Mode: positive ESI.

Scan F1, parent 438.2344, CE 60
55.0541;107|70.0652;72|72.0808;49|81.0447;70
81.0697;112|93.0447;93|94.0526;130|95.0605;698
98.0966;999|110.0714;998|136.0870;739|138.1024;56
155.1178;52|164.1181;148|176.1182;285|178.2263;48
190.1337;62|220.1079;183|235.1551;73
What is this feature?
Low-mass fragments fit 164.1181 C9H14N3+, 155.1178 C8H15N2O+, 138.1024 C7H12N3+, 136.0870 C7H10N3+, 110.0714 C5H8N3+, 98.0966 C6H12N+, 95.0605 C5H7N2+, 93.0447 C5H5N2+, 81.0697 C6H9+, 81.0447 C4H5N2+, 70.0652 C4H8N+, 55.0541 C4H7+. Commonly read as 110.0714 (histidine immonium), though other structures fit.

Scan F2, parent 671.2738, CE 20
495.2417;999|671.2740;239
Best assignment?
Tentative composition C26H48NaO18+. Another ion of the same compound would help confirm this. (p = 0.72).
Assigned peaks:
- 495.2417 C20H40NaO12+
- 671.2740 C26H48NaO18+ (precursor)

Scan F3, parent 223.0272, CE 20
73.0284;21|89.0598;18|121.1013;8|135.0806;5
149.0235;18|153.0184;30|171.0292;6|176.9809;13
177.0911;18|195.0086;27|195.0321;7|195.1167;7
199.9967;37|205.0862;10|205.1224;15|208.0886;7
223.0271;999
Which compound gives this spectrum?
Losses from the precursor: CO to 195.0321. Low-mass fragments fit 89.0598 C4H9O2+, 73.0284 C3H5O2+. Commonly read as 89.0598 (polyethylene glycol unit), though other structures fit.

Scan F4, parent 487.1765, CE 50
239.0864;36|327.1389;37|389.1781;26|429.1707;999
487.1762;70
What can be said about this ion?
Unassigned.

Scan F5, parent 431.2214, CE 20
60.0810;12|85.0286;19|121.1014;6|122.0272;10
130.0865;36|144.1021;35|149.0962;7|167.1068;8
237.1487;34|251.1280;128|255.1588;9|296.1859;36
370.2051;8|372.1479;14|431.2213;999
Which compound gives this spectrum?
Losses from the precursor: C3H9N to 372.1479. Candidate ion formulas, none certain: C20H35N2O6S+ (score 0.72, explains 100%). The first would be C20H34N2O6S as [M+H]+. Assuming C20H35N2O6S+: assigned ions: 372.1479 C17H26NO6S+, 370.2051 C19H32NO4S+, 296.1859 C16H26NO4+, 255.1588 C14H23O4+, 251.1280 C14H19O4+, 237.1487 C14H21O3+, 167.1068 C10H15O2+, 149.0962 C10H13O+, 144.1021 C7H14NO2+, 130.0865 C6H12NO2+, 122.0272 C3H8NO2S+, 121.1014 C9H13+, 85.0286 C4H5O2+, 60.0810 C3H10N+.

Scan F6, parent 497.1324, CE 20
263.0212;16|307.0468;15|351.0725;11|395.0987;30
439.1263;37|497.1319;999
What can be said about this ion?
Likely iron adduct ion: FeC18H33O12+. This scan alone may not settle the call. (p = 0.76).

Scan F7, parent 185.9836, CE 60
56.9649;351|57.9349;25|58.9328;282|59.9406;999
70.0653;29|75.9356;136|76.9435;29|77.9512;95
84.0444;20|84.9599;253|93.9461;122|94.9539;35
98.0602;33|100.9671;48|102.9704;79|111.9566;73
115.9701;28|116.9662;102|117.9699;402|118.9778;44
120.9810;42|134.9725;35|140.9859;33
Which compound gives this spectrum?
Reads as inorganic or metal-containing ion. (p = 0.80).

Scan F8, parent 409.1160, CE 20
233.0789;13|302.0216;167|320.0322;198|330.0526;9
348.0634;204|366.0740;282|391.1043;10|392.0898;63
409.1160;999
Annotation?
Ion C19H22ClN2O6+, likely [M+H]+ of C19H21ClN2O6; structure open. (p = 0.76).
Assigned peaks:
- 320.0322 C15H11ClNO5+
- 348.0634 C17H15ClNO5+
- 366.0740 C17H17ClNO6+
- 392.0898 C19H19ClNO6+
- 409.1160 C19H22ClN2O6+ (precursor)

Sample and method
Study organism: Homo sapiens
Title: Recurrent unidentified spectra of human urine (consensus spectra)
